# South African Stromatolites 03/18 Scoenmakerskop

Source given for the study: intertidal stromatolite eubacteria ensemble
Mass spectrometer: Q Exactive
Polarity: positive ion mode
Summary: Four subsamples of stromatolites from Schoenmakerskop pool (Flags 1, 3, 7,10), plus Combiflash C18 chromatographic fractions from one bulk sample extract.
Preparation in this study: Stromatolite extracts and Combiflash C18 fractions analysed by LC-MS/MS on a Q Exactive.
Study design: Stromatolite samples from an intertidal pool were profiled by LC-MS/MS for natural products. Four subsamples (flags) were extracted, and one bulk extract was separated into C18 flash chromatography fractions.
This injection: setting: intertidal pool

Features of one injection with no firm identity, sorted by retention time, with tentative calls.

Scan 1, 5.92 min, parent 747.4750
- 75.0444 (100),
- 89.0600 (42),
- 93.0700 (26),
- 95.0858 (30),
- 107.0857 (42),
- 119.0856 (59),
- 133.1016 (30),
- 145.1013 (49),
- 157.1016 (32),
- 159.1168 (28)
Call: Formula candidates: C35H71O16+ (100% of fragment height). Top candidate: [M+H]+ of C35H70O16. Assuming C35H71O16+: fragment formulas: 159.1168 C12H15+, 157.1016 C12H13+, 145.1013 C11H13+, 133.1016 C10H13+, 119.0856 C9H11+, 107.0857 C8H11+, 95.0858 C7H11+, 93.0700 C7H9+, 89.0600 C4H9O2+, 75.0444 C3H7O2+. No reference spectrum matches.

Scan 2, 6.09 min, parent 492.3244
- 251.0471 (46) = C12H12O4P+,
- 307.1098 (57) = C16H20O4P+ (C12H27N lost),
- 363.1725 (100) = C20H28O4P+ (C8H19N lost),
- 419.2349 (41) = C24H36O4P+ (C4H11N lost),
- 475.2951 (14)
Call: Tentatively bis(2,4-ditert-butylphenyl) hydrogen phosphate, CC(C)(C)c1ccc(OP(=O)(O)Oc2ccc(C(C)(C)C)cc2C(C)(C)C)c(C(C)(C)C)c1 (C28H43O4P, [M+NH4]+). Class: Organic phosphoric acids and derivatives. Estimated probability 0.64.
Structure candidates for C28H43O4P [M+NH4]+, most likely first: bis(2,4-ditert-butylphenyl) hydrogen phosphate, CC(C)(C)c1ccc(OP(=O)(O)Oc2ccc(C(C)(C)C)cc2C(C)(C)C)c(C(C)(C)C)c1 64%; bis(2,6-ditert-butylphenyl) hydrogen phosphate, CC(C)(C)c1cccc(C(C)(C)C)c1OP(=O)(O)Oc1c(C(C)(C)C)cccc1C(C)(C)C 4%; bis(3,5-ditert-butylphenyl) hydrogen phosphate, CC(C)(C)c1cc(OP(=O)(O)Oc2cc(C(C)(C)C)cc(C(C)(C)C)c2)cc(C(C)(C)C)c1 3%; not listed 29%

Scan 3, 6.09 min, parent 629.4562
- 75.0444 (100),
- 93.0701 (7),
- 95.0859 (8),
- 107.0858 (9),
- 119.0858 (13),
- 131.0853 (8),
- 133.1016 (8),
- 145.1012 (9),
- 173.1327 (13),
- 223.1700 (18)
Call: Formula candidates: C42H61O4+ (89% of fragment height). Top candidate: [M+H]+ of C42H60O4. Assuming C42H61O4+: assigned ions: 223.1700 C14H23O2+, 173.1327 C13H17+, 145.1012 C11H13+, 133.1016 C10H13+, 131.0853 C10H11+, 119.0858 C9H11+, 107.0858 C8H11+, 95.0859 C7H11+, 93.0701 C7H9+, 75.0444 C3H7O2+. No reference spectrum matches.

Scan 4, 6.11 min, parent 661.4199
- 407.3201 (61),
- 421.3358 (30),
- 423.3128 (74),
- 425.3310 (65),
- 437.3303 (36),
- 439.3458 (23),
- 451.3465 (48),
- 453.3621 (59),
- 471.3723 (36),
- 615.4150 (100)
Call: Neutral losses: CH2O2 to 615.4150. Formula candidates: C40H57N2O6+ (98% of fragment height). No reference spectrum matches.

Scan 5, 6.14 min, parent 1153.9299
- 81.0701 (34) = C6H9+,
- 83.0857 (41) = C6H11+,
- 95.0857 (38) = C7H11+,
- 97.1013 (71) = C7H13+,
- 109.1013 (29) = C8H13+,
- 111.1170 (41) = C8H15+,
- 123.1169 (21) = C9H15+,
- 361.3831 (21) = C26H49+,
- 379.3939 (100) = C26H51O+,
- 415.4155 (23) = C26H55O3+
Call: Ion formula probably C64H129O16+. Estimated probability 0.54.
Structure candidates for C32H64O8 [2M+H]+, most likely first: CC(O)CCCCCCCCCCCCCCCCCCCCCC(O)CCOC1OC(CO)C(O)C(O)C1O 30%; not listed 70%

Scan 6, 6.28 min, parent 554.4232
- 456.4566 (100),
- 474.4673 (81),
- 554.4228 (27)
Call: Neutral losses: SO3 to 474.4673. Formula candidates: C32H60NO4S+ (75% of fragment height). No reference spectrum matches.

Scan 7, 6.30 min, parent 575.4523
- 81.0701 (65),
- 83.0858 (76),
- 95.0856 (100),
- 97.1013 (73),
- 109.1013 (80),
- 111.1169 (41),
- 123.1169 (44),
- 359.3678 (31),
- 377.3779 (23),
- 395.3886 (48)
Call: Neutral losses: C6H12O6 to 395.3886. Formula candidates: C32H63O8+ (95% of fragment height). Top candidate: [M+H]+ of C32H62O8. Assuming C32H63O8+: fragments: 395.3886 C26H51O2+, 377.3779 C26H49O+, 123.1169 C9H15+, 111.1169 C8H15+, 109.1013 C8H13+, 97.1013 C7H13+, 95.0856 C7H11+, 83.0858 C6H11+, 81.0701 C6H9+. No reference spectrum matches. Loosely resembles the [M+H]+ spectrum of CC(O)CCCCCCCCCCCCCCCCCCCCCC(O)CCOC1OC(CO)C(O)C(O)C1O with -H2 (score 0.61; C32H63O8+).

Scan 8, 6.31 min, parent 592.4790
- 81.0701 (67) = C6H9+,
- 83.0857 (75) = C6H11+,
- 95.0856 (100) = C7H11+,
- 97.1013 (80) = C7H13+,
- 109.1013 (81) = C8H13+,
- 111.1169 (48) = C8H15+,
- 123.1169 (48) = C9H15+,
- 359.3675 (43),
- 377.3780 (37),
- 395.3888 (99) = C26H51O2+ (C6H15NO6 lost)
Call: Ion formula probably C32H66NO8+. Estimated probability 0.61.
Structure candidates for C32H62O8 [M+NH4]+, most likely first: CC(=O)CCCCCCCCCCCCCCCCCCCCCC(O)CCOC1OC(CO)C(O)C(O)C1O (in silico) 10%; not listed 90%
